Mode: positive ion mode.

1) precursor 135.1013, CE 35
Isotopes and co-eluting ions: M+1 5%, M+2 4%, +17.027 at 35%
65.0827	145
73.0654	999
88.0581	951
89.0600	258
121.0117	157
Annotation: Likely formula C6H14O3 ([M+H]+, ion C6H15O3+). It comes off at 20.8 min.

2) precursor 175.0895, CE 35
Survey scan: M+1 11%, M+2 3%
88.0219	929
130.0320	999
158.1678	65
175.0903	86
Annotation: Ion formula probably C7H15N2OS+. It comes off at 20.8 min.
Structure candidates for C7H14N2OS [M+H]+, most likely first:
N,N-dimethylmorpholine-4-carbothioamide, CN(C)C(=S)N1CCOCC1 (0.36)
1,1,3-trimethyl-3-(2-oxopropyl)thiourea, CC(=O)CN(C)C(=S)N(C)C (0.04)
none of these (0.60)
Peaks:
m/z 175.0903 C7H15N2OS+ (precursor)
m/z 130.0320 C5H8NOS+ (C2H7N lost)
m/z 88.0219 C3H6NS+ (C4H9NO lost)

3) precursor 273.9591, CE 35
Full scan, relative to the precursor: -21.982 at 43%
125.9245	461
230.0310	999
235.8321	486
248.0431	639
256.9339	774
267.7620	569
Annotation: Likely inorganic or metal-containing ion. It comes off at 20.8 min.

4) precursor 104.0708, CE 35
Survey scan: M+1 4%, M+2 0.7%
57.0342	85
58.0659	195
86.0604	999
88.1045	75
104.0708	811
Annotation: Tentatively 3-aminoisobutanoic acid, CC(CN)C(=O)O (C4H9NO2, [M+H]+). It comes off at 20.9 min.
Structure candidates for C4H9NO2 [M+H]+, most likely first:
3-aminoisobutanoic acid, CC(CN)C(=O)O (0.62)
none of these (0.38)
Peaks:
m/z 104.0708 C4H10NO2+ (precursor)
m/z 86.0604 C4H8NO+ (H2O lost)
m/z 58.0659 C3H8N+ (CH2O2 lost)
m/z 57.0342 C3H5O+ (CH5NO lost)

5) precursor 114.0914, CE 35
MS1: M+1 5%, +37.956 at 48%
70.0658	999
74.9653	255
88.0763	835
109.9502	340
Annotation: Likely formula C6H11NO ([M+H]+, ion C6H12NO+). It comes off at 20.9 min.
Structure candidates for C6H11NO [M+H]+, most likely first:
2,4,5-trimethyl-2,5-dihydro-1,3-oxazole, CC1=NC(C)OC1C (0.14)
none of these (0.86)
Peaks:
m/z 88.0763 C4H10NO+ (C2H2 lost)
m/z 70.0658 C4H8N+ (C2H4O lost)

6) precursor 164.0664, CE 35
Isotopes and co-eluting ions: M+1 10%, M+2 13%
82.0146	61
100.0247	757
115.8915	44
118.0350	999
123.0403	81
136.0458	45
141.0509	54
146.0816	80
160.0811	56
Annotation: Likely magnesium adduct ion: MgC6H10N3O+. It comes off at 20.9 min.

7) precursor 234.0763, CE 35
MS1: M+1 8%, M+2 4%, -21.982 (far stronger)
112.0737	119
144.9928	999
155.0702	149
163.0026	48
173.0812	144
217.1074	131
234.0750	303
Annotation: Tentatively C[N+](C)(CCO)CCCS(=O)(=O)[O-] (C7H17NO4S, [M+Na]+). It comes off at 20.9 min.
Structure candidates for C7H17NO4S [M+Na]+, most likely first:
C[N+](C)(CCO)CCCS(=O)(=O)[O-] (0.59)
none of these (0.41)
Peaks:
m/z 234.0750 C7H17NNaO4S+ (precursor)
m/z 163.0026 C3H8NaO4S+ (C4H9N lost)
m/z 144.9928 C3H6NaO3S+ (C4H11NO lost)
m/z 112.0737 C4H11NNaO+

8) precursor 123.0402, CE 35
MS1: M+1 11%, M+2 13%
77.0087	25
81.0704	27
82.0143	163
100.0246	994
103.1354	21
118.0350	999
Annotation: Likely magnesium adduct ion: MgC4H7N2O+. It comes off at 20.9 min.

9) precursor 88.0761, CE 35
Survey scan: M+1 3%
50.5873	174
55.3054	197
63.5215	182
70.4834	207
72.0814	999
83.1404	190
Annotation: The ion is C4H10NO+. This scan alone may not settle the call. It comes off at 21.0 min.

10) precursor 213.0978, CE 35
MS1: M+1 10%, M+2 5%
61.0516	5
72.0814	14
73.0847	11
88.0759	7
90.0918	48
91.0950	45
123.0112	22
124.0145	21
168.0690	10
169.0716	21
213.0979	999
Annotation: The ion is C7H18NO4S+. What was isolated is the M+1 isotope of that ion. It comes off at 21.0 min.

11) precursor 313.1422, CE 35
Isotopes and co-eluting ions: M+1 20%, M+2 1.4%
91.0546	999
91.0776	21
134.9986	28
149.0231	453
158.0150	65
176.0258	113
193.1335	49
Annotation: [M+H]+ of C19H20O4; probably Benzyl butyl phthalate, CCCCOC(=O)c1ccccc1C(=O)OCc1ccccc1 or a near isomer. Class: Benzene and substituted derivatives. It comes off at 21.1 min.
Structure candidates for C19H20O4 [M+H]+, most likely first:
Benzyl butyl phthalate, CCCCOC(=O)c1ccccc1C(=O)OCc1ccccc1 (0.85)
none of these (0.15)
Peaks:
m/z 149.0231 C8H5O3+
m/z 91.0546 C7H7+

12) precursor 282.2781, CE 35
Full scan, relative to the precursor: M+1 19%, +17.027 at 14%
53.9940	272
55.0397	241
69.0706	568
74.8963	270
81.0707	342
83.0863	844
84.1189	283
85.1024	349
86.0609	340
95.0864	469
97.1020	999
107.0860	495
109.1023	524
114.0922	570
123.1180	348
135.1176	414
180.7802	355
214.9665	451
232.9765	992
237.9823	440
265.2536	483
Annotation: Likely formula C18H35NO ([M+H]+, ion C18H36NO+). It comes off at 21.1 min.
Peaks:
m/z 265.2536 C18H33O+ (NH3 lost)
m/z 135.1176 C10H15+
m/z 123.1180 C9H15+
m/z 114.0922 C6H12NO+
m/z 109.1023 C8H13+
m/z 107.0860 C8H11+
m/z 97.1020 C7H13+
m/z 95.0864 C7H11+
m/z 86.0609 C4H8NO+
m/z 83.0863 C6H11+
m/z 81.0707 C6H9+
m/z 69.0706 C5H9+

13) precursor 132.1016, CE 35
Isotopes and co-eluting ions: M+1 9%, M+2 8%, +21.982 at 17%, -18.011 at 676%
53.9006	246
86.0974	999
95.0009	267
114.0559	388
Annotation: Likely formula C6H13NO2 ([M+H]+, ion C6H14NO2+). Class: Carboxylic acids and derivatives. It comes off at 21.1 min.
Structure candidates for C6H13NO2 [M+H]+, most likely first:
Isoleucine, CCC(C)C(N)C(=O)O (0.27)
Leucine, CC(C)CC(N)C(=O)O (0.05)
none of these (0.68)
Peaks:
m/z 86.0974 C5H12N+ (CH2O2 lost)

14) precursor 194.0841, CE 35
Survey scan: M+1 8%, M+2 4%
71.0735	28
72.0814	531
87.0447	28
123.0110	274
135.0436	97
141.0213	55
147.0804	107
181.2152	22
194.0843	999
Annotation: Ion formula probably C7H16NO3S+. It comes off at 21.2 min.
Peaks:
m/z 194.0843 C7H16NO3S+ (precursor)
m/z 123.0110 C3H7O3S+ (C4H9N lost)
m/z 87.0447 C4H7O2+
m/z 72.0814 C4H10N+

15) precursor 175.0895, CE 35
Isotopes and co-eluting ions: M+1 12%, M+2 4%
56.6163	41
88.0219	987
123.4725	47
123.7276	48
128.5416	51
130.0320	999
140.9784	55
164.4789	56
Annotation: Likely formula C7H14N2OS ([M+H]+, ion C7H15N2OS+). It comes off at 21.2 min.
Structure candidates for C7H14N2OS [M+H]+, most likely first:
N,N-dimethylmorpholine-4-carbothioamide, CN(C)C(=S)N1CCOCC1 (0.36)
none of these (0.64)
Peaks:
m/z 130.0320 C5H8NOS+ (C2H7N lost)
m/z 88.0219 C3H6NS+ (C4H9NO lost)

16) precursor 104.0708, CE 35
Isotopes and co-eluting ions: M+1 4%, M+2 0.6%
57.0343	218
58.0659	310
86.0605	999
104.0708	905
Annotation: Tentatively 3-aminoisobutanoic acid, CC(CN)C(=O)O (C4H9NO2, [M+H]+). It comes off at 21.3 min.
Structure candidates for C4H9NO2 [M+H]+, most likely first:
3-aminoisobutanoic acid, CC(CN)C(=O)O (0.62)
none of these (0.38)
Peaks:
m/z 104.0708 C4H10NO2+ (precursor)
m/z 86.0605 C4H8NO+ (H2O lost)
m/z 58.0659 C3H8N+ (CH2O2 lost)
m/z 57.0343 C3H5O+ (CH5NO lost)

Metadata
Organism: Mus musculus
MS platform: Thermo Q Exactive Orbitrap
Study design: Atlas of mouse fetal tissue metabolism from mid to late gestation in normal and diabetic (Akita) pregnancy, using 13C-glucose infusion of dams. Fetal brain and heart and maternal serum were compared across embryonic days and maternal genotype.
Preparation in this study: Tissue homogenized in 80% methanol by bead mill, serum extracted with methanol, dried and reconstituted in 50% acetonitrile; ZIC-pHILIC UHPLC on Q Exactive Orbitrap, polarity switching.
Material: maternal serum
Genotype: Akita diabetic dam
Health: diabetic pregnancy (hyperglycemic)
Treatment: 13C-glucose infusion of dam for 3 hours
Time: embryonic day 10
Data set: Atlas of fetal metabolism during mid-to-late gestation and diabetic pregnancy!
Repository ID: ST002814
